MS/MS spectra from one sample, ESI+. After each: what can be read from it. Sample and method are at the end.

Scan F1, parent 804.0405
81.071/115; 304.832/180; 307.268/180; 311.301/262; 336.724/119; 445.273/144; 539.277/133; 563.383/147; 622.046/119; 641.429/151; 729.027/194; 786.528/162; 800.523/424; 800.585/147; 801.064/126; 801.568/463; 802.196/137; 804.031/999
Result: No formula scored well. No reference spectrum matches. Retention 9.2 min.

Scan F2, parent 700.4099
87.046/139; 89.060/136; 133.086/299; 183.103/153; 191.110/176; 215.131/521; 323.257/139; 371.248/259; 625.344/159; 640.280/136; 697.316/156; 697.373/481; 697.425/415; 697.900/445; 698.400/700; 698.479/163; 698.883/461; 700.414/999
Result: Fragments with one fitting formula: 89.060 C4H9O2+. Often a marker: 89.060 (polyethylene glycol unit); isomers are possible. No formula scored well. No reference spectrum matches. Retention 5.2 min.

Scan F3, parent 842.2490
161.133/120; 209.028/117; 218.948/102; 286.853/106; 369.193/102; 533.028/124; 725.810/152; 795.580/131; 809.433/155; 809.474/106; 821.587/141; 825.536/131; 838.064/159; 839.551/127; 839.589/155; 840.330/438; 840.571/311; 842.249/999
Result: Fragments with one fitting formula: 161.133 C12H17+. No formula scored well. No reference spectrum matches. Retention 10.3 min.

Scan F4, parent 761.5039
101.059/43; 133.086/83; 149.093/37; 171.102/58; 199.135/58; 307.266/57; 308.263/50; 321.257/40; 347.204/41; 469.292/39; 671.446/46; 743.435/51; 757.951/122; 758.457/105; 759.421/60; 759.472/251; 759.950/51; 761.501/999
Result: Fragments with one fitting formula: 171.102 C9H15O3+. No formula scored well. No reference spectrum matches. Retention 6.0 min.
